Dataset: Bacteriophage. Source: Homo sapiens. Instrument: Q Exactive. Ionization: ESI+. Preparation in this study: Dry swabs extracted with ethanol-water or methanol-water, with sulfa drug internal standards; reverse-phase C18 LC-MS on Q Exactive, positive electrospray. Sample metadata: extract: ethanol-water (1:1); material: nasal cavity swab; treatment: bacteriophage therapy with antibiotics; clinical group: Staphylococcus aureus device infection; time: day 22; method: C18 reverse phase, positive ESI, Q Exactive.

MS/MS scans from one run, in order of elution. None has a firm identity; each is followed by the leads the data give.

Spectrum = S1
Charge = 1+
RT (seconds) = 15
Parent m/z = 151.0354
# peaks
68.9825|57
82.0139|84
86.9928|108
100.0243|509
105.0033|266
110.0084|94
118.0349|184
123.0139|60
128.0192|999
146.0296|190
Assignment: Reads as magnesium adduct ion (MgC5H7N2O2+).

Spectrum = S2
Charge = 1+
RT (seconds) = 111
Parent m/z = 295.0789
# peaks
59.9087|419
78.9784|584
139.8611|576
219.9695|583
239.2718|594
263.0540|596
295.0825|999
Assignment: Best ion formula, uncertain: C12H16NaO7+. This ion alone may not settle the call.

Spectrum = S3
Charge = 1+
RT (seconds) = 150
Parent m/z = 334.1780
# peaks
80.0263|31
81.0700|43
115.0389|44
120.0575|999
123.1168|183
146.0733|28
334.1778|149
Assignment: C16H29ClNO4+; most likely C16H28ClNO4 as [M+H]+. No structure assigned.
Ranked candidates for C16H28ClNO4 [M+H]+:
14% CC1(C)CC(OC(=O)CCCC(=O)O)CC(C)(C)N1CCCl (in silico)
86% other
Fragment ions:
81.0700 = C6H9+
115.0389 = C5H7O3+
120.0575 = C5H11ClN+
123.1168 = C9H15+
334.1778 = C16H29ClNO4+ (precursor)

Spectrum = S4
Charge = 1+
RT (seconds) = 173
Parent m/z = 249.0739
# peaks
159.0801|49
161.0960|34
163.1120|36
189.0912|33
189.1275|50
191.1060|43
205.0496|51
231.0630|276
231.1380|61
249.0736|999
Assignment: C11H14NaO5+; most likely C11H14O5 as [M+Na]+. No structure assigned.
Fragment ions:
231.0630 = C11H12NaO4+ loss of H2O
249.0736 = C11H14NaO5+ (precursor)

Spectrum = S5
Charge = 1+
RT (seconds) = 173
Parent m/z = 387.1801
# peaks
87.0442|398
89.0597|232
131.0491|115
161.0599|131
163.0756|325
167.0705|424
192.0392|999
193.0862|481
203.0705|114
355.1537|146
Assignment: Best ion formula, uncertain: C22H27O6+.
Fragment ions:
87.0442 = C4H7O2+
131.0491 = C9H7O+
161.0599 = C10H9O2+
163.0756 = C10H11O2+
167.0705 = C9H11O3+
193.0862 = C11H13O3+
203.0705 = C12H11O3+
355.1537 = C21H23O5+ loss of CH4O

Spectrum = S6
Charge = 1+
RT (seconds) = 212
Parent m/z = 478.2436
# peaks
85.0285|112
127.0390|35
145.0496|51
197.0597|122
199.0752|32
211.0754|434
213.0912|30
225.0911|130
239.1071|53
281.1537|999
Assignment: Formula candidates: C25H36NO8+ (score 0.88, explains 89%). Assuming C25H36NO8+: fragments: 281.1537 C19H21O2+, 239.1071 C16H15O2+, 225.0911 C15H13O2+, 211.0754 C14H11O2+, 197.0597 C13H9O2+, 145.0496 C6H9O4+, 85.0285 C4H5O2+. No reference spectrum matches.

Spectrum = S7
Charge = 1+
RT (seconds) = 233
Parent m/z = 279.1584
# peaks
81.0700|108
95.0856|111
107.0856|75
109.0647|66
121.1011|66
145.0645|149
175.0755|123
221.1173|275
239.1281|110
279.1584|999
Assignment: Best ion formula, uncertain: C16H23O4+.
Fragment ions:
81.0700 = C6H9+
95.0856 = C7H11+
107.0856 = C8H11+
109.0647 = C7H9O+
121.1011 = C9H13+
145.0645 = C10H9O+
175.0755 = C11H11O2+
221.1173 = C13H17O3+ loss of C3H6O
239.1281 = C13H19O4+ loss of C3H4
279.1584 = C16H23O4+ (precursor)

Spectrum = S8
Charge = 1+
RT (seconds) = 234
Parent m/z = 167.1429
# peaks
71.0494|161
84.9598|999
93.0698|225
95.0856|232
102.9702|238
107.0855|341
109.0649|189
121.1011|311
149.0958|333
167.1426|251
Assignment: C11H19O+; most likely C11H18O as [M+H]+. No structure assigned.
Fragment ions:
71.0494 = C4H7O+ loss of C7H12
93.0698 = C7H9+ loss of C4H10O
95.0856 = C7H11+ loss of C4H8O
107.0855 = C8H11+ loss of C3H8O
109.0649 = C7H9O+ loss of C4H10
121.1011 = C9H13+ loss of C2H6O
167.1426 = C11H19O+ (precursor)

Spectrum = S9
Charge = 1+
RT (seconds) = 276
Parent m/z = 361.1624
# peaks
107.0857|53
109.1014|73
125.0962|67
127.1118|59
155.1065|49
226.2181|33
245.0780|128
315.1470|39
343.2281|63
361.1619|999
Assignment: Best ion formula, uncertain: C18H26NaO6+.
Fragment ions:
107.0857 = C8H11+
109.1014 = C8H13+
125.0962 = C8H13O+
127.1118 = C8H15O+
155.1065 = C9H15O2+
245.0780 = C12H14NaO4+
361.1619 = C18H26NaO6+ (precursor)

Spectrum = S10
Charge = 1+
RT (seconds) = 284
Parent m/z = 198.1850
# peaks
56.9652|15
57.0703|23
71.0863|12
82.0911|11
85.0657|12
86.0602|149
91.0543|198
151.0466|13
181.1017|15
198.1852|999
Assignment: Tentatively the lipid FA 11:1 amide of methylamine (C12H23NO, [M+H]+).
Fragment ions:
57.0703 = C4H9+
71.0863 = C5H11+
85.0657 = C5H9O+
86.0602 = C4H8NO+
91.0543 = C7H7+
198.1852 = C12H24NO+ (precursor)

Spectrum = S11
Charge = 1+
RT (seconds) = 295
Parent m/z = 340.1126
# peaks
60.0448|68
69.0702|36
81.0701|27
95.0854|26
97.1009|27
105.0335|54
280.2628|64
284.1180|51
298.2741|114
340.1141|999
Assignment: Low-mass fragments fit 97.1009 C7H13+, 95.0854 C7H11+, 81.0701 C6H9+, 69.0702 C5H9+, 60.0448 C2H6NO+. No confident formula. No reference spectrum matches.

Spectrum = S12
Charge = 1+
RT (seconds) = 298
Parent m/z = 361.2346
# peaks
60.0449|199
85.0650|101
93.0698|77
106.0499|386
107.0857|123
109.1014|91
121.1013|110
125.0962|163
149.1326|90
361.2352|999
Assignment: The ion is C20H34NaO4+. This ion alone may not settle the call.
Fragment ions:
85.0650 = C5H9O+
93.0698 = C7H9+
107.0857 = C8H11+
109.1014 = C8H13+
121.1013 = C9H13+
125.0962 = C8H13O+
149.1326 = C11H17+
361.2352 = C20H34NaO4+ (precursor)

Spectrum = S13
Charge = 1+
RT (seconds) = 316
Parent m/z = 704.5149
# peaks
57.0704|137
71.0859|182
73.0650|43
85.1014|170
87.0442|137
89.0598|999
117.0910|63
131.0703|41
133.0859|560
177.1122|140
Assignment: [M+NH4]+ of C34H70O13; a weak lead is CCCCCCCCCCOCCOCCOCCOCCOCCOCCOCCOCCOCCOCCOCCOCCO or something close to it. Class: Organooxygen compounds.
Ranked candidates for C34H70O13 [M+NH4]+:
58% CCCCCCCCCCOCCOCCOCCOCCOCCOCCOCCOCCOCCOCCOCCOCCO
42% other
Fragment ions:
57.0704 = C4H9+
71.0859 = C5H11+
73.0650 = C4H9O+
85.1014 = C6H13+
87.0442 = C4H7O2+
89.0598 = C4H9O2+
117.0910 = C6H13O2+
131.0703 = C6H11O3+
133.0859 = C6H13O3+
177.1122 = C8H17O4+

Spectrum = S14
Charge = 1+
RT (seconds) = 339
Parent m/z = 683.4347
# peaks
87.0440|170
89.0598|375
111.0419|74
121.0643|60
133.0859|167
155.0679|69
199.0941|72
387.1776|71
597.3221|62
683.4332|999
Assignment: C35H64NaO11+; most likely C35H64O11 as [M+Na]+. No structure assigned.
Ranked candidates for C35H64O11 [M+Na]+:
13% CCCCCCC(C)(C)c1ccc(OCCOCCOCCOCCOCCOCCOCCOCCOCCOCCO)cc1
8% CCCCCCCCCc1ccc(OCCOCCOCCOCCOCCOCCOCCOCCOCCOCCO)cc1
79% other
Fragment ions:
87.0440 = C4H7O2+
89.0598 = C4H9O2+
111.0419 = C4H8NaO2+
121.0643 = C8H9O+
133.0859 = C6H13O3+
155.0679 = C6H12NaO3+
199.0941 = C8H16NaO4+
683.4332 = C35H64NaO11+ (precursor)

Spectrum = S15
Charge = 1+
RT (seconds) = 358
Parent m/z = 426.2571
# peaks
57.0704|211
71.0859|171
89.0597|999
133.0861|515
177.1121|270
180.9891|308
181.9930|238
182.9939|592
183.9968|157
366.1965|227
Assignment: Low-mass fragments fit 133.0861 C6H13O3+, 89.0597 C4H9O2+, 71.0859 C5H11+, 57.0704 C4H9+. No confident formula. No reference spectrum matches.

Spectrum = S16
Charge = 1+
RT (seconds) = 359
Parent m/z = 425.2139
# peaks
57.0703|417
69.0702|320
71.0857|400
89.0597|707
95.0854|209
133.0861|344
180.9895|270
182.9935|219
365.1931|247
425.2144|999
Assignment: Best ion formula, uncertain: C20H34NaO8+.
Fragment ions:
57.0703 = C4H9+
69.0702 = C5H9+
71.0857 = C5H11+
89.0597 = C4H9O2+
95.0854 = C7H11+
133.0861 = C6H13O3+
365.1931 = C18H30NaO6+ loss of C2H4O2
425.2144 = C20H34NaO8+ (precursor)

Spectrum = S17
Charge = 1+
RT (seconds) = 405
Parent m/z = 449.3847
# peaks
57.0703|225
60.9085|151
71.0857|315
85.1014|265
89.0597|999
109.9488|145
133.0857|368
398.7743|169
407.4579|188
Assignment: [M+H]+ of C25H52O6; a weak lead is CCCCCCCCCCCCCCCOCCOCCOCCOCCOCCO or something close to it. Class: Organooxygen compounds.
Ranked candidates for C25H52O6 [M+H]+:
59% CCCCCCCCCCCCCCCOCCOCCOCCOCCOCCO
41% other
Fragment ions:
57.0703 = C4H9+
71.0857 = C5H11+
85.1014 = C6H13+

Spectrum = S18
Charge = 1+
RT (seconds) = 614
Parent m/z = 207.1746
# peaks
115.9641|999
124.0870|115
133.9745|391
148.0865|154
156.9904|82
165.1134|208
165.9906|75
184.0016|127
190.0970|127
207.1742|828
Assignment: Best ion formula, uncertain: C14H23O+. The call may need more than this one scan. Some main peaks are unassigned, so the spectrum may be mixed.
